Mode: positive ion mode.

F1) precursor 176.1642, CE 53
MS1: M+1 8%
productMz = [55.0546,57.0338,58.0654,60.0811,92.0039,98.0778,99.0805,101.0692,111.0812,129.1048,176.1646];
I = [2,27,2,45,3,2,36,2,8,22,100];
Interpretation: Best ion formula, uncertain: C9H22NO2+. Eluted at 559 s.
Ranked candidates for C9H22NO2 [M]+: 0.09 CCC(O)CC(O)C[N+](C)(C)C (in silico) | 0.07 5,6-dihydroxyhexyl(trimethyl)azanium, C[N+](C)(C)CCCCC(O)CO | 0.04 Muscaridine, CC(O)C(O)CCC[N+](C)(C)C | 0.03 CCCC(O)C(O)C[N+](C)(C)C (in silico) | 0.77 none of these
Annotated peaks: 176.1646 precursor | 99.0805 C6H11O+ (C3H11NO lost) | 60.0811 C3H10N+ | 58.0654 C3H8N+ | 57.0338 C3H5O+ | 55.0546 C4H7+

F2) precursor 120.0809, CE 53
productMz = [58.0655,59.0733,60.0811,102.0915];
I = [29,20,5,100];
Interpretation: Ion formula C8H10N+; adduct and structure open. Possibly formed in the source. The spectrum may be mixed. Eluted at 557 s.

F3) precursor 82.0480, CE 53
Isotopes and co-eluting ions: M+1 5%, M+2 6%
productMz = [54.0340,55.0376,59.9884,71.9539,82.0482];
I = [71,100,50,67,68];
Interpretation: Ion formula C4H5N2+; adduct and structure open. What was isolated is the M+1 isotope of that ion. Eluted at 560 s.

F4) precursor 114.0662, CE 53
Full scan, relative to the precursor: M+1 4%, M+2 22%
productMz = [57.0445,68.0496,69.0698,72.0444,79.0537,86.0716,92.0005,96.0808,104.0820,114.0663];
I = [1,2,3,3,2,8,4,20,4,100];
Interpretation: Ion formula C4H8N3O+; adduct and structure open. Eluted at 559 s.

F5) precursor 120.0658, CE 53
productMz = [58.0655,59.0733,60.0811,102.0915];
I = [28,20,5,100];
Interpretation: C4H10NO3+; most likely C4H9NO3 as [M+H]+. No structure assigned. The spectrum may be mixed. Eluted at 557 s.

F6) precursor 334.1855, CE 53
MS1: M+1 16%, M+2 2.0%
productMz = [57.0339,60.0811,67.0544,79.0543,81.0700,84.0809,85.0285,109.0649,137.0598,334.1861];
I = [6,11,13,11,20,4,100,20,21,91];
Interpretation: A weak lead: CAR 8:1;O3, C15H27NO7, [M+H]+. Eluted at 566 s.
Annotated peaks: 334.1861 precursor | 137.0598 C8H9O2+ | 109.0649 C7H9O+ | 85.0285 C4H5O2+ | 84.0809 C5H10N+ | 81.0700 C6H9+ | 79.0543 C6H7+ | 67.0544 C5H7+ | 60.0811 C3H10N+ | 57.0339 C3H5O+

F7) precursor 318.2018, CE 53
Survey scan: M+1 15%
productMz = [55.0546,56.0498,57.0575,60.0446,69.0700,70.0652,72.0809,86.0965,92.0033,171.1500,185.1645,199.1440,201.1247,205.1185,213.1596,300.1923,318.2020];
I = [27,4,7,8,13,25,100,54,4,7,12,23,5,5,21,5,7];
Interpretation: Tentatively Ile-Ser-Val, CCC(C)C(N)C(=O)NC(CO)C(=O)NC(C(=O)O)C(C)C or a related isomer (C14H27N3O5, [M+H]+). Eluted at 563 s.
Annotated peaks: 318.2020 precursor | 300.1923 C14H26N3O4+ (H2O lost) | 213.1596 C11H21N2O2+ | 205.1185 C8H17N2O4+ | 199.1440 C10H19N2O2+ | 185.1645 C10H21N2O+ | 171.1500 C9H19N2O+ | 86.0965 C5H12N+ | 72.0809 C4H10N+ | 70.0652 C4H8N+ | 69.0700 C5H9+ | 60.0446 C2H6NO+ | 56.0498 C3H6N+ | 55.0546 C4H7+

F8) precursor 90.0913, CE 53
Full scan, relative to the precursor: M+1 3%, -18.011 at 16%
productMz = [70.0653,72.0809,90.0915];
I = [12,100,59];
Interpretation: Likely Dimethylethanolamine, CN(C)CCO (C4H11NO, [M+H]+). Class: Organonitrogen compounds. Eluted at 566 s.
Ranked candidates for C4H11NO [M+H]+: 0.77 Dimethylethanolamine, CN(C)CCO | 0.23 none of these
Annotated peaks: 90.0915 precursor | 72.0809 C4H10N+ (H2O lost)

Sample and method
Sample origin: Mus musculus
Mass spectrometer: Thermo Q Exactive Orbitrap
Time: 4 h after injection
Material: duodenum intestinal content
Treatment: intracerebroventricular leptin
Dose: 3 µg per mouse
Sample metadata: sample source: Intestinal content; treatment group: Leptin
Study: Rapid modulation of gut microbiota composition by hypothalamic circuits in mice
